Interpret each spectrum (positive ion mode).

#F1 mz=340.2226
peak 53.039 / 3
peak 55.054 / 7 <C4H7+>
peak 69.070 / 8 <C5H9+>
peak 70.065 / 100 <C4H8N+>
peak 72.081 / 29 <C4H10N+>
peak 82.065 / 6 <C5H8N+>
peak 84.044 / 6 <C4H6NO+>
peak 84.081 / 51 <C5H10N+>
peak 86.097 / 13 <C5H12N+>
peak 88.039 / 3
peak 96.081 / 98 <C6H10N+>
peak 97.929 / 3
peak 98.096 / 61 <C6H12N+>
peak 112.041 / 4
peak 142.051 / 3
peak 153.138 / 18 <C9H17N2+>
peak 156.189 / 3
peak 167.155 / 10 <C10H19N2+>
peak 181.134 / 16 <C10H17N2O+>
peak 195.149 / 28 <C11H19N2O+>
peak 209.127 / 6
peak 223.145 / 4 <C12H19N2O2+>
peak 243.171 / 11 <C12H23N2O3+ (loss of C5H7NO)>
peak 251.890 / 3
peak 293.819 / 4
peak 306.839 / 4
peak 340.225 / 9 <C17H30N3O4+ precursor>
Result: Ion C17H30N3O4+, likely [M+H]+ of C17H29N3O4; structure open. (p = 0.87). tR 1.6 min. CE 50.

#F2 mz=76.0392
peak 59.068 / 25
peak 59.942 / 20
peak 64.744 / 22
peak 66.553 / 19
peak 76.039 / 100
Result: Tentative composition C2H6NO2+. This scan alone may not settle the call. tR 1.6 min. CE 50.

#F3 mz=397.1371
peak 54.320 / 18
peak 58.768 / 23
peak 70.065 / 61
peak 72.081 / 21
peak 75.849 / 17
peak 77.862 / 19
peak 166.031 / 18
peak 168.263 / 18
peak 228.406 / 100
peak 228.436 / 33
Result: Ion formula C16H26KN2O7+; adduct and structure open. Another ion of the same compound would help confirm this. Much of the strong signal is not assigned to this ion. tR 1.6 min. CE 50.

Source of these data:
Sample origin: Escherichia coli
MS platform: Thermo Orbitrap Exploris 240
Strain: clinical isolate
Dose: 4x MIC
Time: 2 h
Material: culture supernatant
Title: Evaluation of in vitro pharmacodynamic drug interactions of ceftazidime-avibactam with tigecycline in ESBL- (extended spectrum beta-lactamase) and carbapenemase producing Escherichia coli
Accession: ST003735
